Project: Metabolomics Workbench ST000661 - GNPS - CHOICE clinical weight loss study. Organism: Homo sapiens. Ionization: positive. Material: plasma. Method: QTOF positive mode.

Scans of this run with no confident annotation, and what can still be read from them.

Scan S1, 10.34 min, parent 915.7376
    59.0679|22
    549.4869|20 <C35H65O4+>
    563.5099|23
    587.5007|94 <C38H67O4+>
    587.6462|15 <C42H83+>
    589.5200|267 <C38H69O4+>
    591.5330|48 <C38H71O4+>
    599.5018|134 <C39H67O4+>
    599.5341|21
    601.5164|105 <C39H69O4+>
    601.5495|23
    603.5540|38
    613.5102|21
    615.5062|21
    616.5410|31 <C40H72O4+•>
    617.5377|18
    618.5416|20
    659.4836|25
    721.4810|15
    898.7577|33
    912.8176|15
    915.7377|999 <precursor>
Result: C60H99O6+; most likely C60H98O6 as [M+H]+. No structure assigned.

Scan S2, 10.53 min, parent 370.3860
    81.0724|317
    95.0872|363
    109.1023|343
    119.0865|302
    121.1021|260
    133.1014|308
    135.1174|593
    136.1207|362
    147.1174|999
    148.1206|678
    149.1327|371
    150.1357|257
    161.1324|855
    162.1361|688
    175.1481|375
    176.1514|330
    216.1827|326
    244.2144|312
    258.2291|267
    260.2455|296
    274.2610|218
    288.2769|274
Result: Low-mass fragments fit 161.1324 C12H17+, 149.1327 C11H17+, 147.1174 C11H15+, 135.1174 C10H15+, 133.1014 C10H13+, 121.1021 C9H13+, 119.0865 C9H11+, 109.1023 C8H13+.

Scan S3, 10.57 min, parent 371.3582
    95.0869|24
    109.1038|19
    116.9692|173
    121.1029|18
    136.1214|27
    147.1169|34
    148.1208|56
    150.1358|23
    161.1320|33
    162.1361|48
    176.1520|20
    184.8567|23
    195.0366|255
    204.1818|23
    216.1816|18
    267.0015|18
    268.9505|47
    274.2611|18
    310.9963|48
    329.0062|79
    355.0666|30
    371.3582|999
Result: Low-mass fragments fit 147.1169 C11H15+.

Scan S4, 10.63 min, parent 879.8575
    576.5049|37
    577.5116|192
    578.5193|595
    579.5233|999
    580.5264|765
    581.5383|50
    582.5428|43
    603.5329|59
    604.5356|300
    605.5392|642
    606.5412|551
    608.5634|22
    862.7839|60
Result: Tentative composition C56H112NO5+. The selected precursor is its M+1 isotope peak.

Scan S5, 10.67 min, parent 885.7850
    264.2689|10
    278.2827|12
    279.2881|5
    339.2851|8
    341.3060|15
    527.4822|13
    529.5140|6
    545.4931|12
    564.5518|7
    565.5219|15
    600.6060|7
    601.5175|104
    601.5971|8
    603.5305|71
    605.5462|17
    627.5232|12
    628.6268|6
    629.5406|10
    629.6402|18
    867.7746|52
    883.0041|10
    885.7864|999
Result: Composition C57H105O6+; not identified further. This scan alone may not settle the call.

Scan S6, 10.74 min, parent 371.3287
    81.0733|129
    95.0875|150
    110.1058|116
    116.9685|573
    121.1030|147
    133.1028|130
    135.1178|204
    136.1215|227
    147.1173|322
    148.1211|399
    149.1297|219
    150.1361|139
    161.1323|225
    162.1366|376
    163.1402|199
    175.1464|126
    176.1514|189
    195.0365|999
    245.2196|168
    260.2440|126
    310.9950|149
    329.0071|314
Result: Low-mass fragments fit 161.1323 C12H17+, 147.1173 C11H15+, 135.1178 C10H15+.

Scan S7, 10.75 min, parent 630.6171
    123.1152|39
    149.1410|57
    262.2517|479 <C18H32N+>
    264.2653|133
    265.2757|76
    280.2601|59
    369.3503|22
    370.3594|68 <C27H46+•>
    371.3606|113
    612.6010|116
    628.5614|59
    630.6144|999 <precursor>
Result: Tentative composition C42H80NO2+.

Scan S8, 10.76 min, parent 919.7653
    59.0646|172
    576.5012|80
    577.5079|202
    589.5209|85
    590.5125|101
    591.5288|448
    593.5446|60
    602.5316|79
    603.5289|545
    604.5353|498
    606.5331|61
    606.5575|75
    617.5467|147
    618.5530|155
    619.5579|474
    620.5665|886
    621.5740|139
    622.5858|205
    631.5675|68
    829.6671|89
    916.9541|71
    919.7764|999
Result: Tentative composition C58H104NaO6+. This ion alone may not settle the call.
